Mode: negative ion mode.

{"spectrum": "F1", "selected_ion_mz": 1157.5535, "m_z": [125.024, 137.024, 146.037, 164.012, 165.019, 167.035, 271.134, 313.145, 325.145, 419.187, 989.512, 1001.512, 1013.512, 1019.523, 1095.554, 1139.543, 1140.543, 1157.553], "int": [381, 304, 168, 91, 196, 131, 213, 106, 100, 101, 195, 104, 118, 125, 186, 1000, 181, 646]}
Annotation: Neutral losses: H2O to 1139.543. Small ions: 125.024 C6H5O3-. CE 27.5.

{"spectrum": "F2", "selected_ion_mz": 1151.7247, "m_z": [205.160, 421.314, 423.327, 439.322, 441.337, 442.341, 455.317, 459.350, 467.317, 473.327, 485.327, 486.332, 501.324, 502.328, 503.338, 504.342, 1151.722], "int": [39, 20, 148, 52, 547, 38, 38, 22, 34, 55, 592, 48, 34, 21, 1000, 67, 34], "ion": ["", "", "C29H43O2-", "C29H43O3-", "C29H45O3-", "", "", "", "", "C29H45O5-", "C30H45O5-", "", "", "", "C30H47O6-", "", "C66H103O16- precursor"]}
Annotation: Best ion formula, uncertain: C66H103O16-. CE 27.5.

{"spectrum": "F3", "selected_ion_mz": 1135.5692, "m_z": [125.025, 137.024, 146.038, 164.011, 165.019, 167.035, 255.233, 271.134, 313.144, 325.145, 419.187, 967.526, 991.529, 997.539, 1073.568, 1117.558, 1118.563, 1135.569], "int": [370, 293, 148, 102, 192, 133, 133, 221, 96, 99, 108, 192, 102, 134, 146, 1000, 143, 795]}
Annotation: Neutral losses: H2O to 1117.558. Small ions: 165.019 C8H5O4-, 125.025 C6H5O3-. CE 27.5.

{"spectrum": "F4", "selected_ion_mz": 1035.3860, "m_z": [122.037, 137.024, 149.024, 150.032, 151.040, 165.019, 165.056, 166.027, 180.043, 181.051, 195.066, 225.077, 373.129, 417.155, 421.150, 565.208, 595.218, 613.229], "int": [179, 153, 256, 1000, 105, 281, 904, 165, 210, 224, 788, 149, 106, 207, 83, 248, 151, 145], "ion": ["C7H6O2-•", "C7H5O3-", "C8H5O3-", "C8H6O3-•", "C8H7O3-", "C8H5O4-", "C9H9O3-", "C8H6O4-•", "C9H8O4-•", "C9H9O4-", "C10H11O4-", "C11H13O5-", "C20H21O7-", "C22H25O8-", "C21H25O9-", "", "C32H35O11-", "C32H37O12-"]}
Annotation: Likely formula C52H62O19 ([M+HCOO]-, ion C53H63O21-). CE 27.5.

{"spectrum": "F5", "selected_ion_mz": 1007.6832, "m_z": [83.050, 375.307, 407.295, 423.328, 441.338, 467.316, 485.327, 486.331, 503.337, 521.348, 1007.682], "int": [21, 20, 40, 22, 36, 105, 1000, 87, 24, 216, 40], "ion": ["", "", "C28H39O2-", "", "", "C30H43O4-", "C30H45O5-", "", "", "", "C60H95O12- precursor"]}
Annotation: Best ion formula, uncertain: C60H95O12-. CE 27.5.

{"spectrum": "F6", "selected_ion_mz": 1005.3766, "m_z": [93.035, 121.030, 122.037, 136.017, 149.024, 150.032, 151.040, 164.048, 165.056, 166.027, 180.043, 181.051, 195.066, 343.119, 417.155, 565.207, 595.218, 613.228], "int": [60, 77, 181, 76, 305, 1000, 96, 68, 891, 113, 73, 145, 556, 134, 130, 132, 75, 68], "ion": ["C6H5O-", "C7H5O2-", "C7H6O2-•", "", "C8H5O3-", "C8H6O3-•", "C8H7O3-", "", "C9H9O3-", "C8H6O4-•", "", "C9H9O4-", "C10H11O4-", "C19H19O6-", "C22H25O8-", "C31H33O10-", "C32H35O11-", "C32H37O12-"]}
Annotation: Likely formula C52H62O20 ([M-H]-, ion C52H61O20-). Class: Furanoid lignans. CE 27.5.
Structure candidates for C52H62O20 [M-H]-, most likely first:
COc1cc(C(O)C(CO)Oc2ccc(C(O)C(CO)Oc3c(OC)cc(C4OCC5C(c6cc(OC)c(OC(CO)C(O)c7ccc(O)c(OC)c7)c(OC)c6)OCC45)cc3OC)cc2OC)ccc1O, p=0.49
none of these, p=0.51

{"spectrum": "F7", "selected_ion_mz": 1005.3756, "m_z": [121.030, 122.037, 136.017, 137.024, 149.024, 150.032, 151.040, 164.048, 165.056, 166.027, 181.051, 195.066, 343.118, 373.129, 417.156, 565.207, 595.218, 613.229], "int": [83, 177, 81, 90, 349, 1000, 147, 74, 856, 133, 150, 474, 148, 79, 117, 288, 143, 84], "ion": ["C7H5O2-", "C7H6O2-•", "", "C7H5O3-", "C8H5O3-", "C8H6O3-•", "C8H7O3-", "", "C9H9O3-", "C8H6O4-•", "C9H9O4-", "C10H11O4-", "C19H19O6-", "C20H21O7-", "C22H25O8-", "C31H33O10-", "C32H35O11-", "C32H37O12-"]}
Annotation: Likely formula C52H62O20 ([M-H]-, ion C52H61O20-). Class: Furanoid lignans. CE 27.5.
Structure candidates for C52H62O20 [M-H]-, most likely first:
COc1cc(C(O)C(CO)Oc2ccc(C(O)C(CO)Oc3c(OC)cc(C4OCC5C(c6cc(OC)c(OC(CO)C(O)c7ccc(O)c(OC)c7)c(OC)c6)OCC45)cc3OC)cc2OC)ccc1O, p=0.49
none of these, p=0.51

{"spectrum": "F8", "selected_ion_mz": 1003.6488, "m_z": [83.050, 437.305, 455.319, 467.316, 473.325, 485.327, 486.331, 487.339, 499.307, 501.322, 515.297, 517.313], "int": [27, 34, 30, 106, 28, 1000, 110, 34, 74, 128, 30, 137], "ion": ["", "", "", "C30H43O4-", "", "C30H45O5-", "", "", "C30H43O6-", "C30H45O6-", "", "C37H41O2-"]}
Annotation: Best ion formula, uncertain: C60H91O12-. CE 27.5.

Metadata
Source given for the study: Rosa multiflora
Acquired on: Q Exactive
Title: Reference metabolome of Rosa multiflora, several tissues, redundant spectra removed
